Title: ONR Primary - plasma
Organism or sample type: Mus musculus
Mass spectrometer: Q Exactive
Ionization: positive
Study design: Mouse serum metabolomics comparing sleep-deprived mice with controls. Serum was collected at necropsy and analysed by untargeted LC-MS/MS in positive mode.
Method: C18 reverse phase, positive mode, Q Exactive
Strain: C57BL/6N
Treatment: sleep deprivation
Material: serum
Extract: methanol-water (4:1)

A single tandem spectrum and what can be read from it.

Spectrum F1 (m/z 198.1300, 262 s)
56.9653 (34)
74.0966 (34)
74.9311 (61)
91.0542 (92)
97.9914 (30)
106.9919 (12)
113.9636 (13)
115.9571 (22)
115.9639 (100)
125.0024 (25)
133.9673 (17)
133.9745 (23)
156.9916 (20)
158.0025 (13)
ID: Best ion formula, uncertain: C14H16N+. Much of the strong signal is not assigned to this ion.
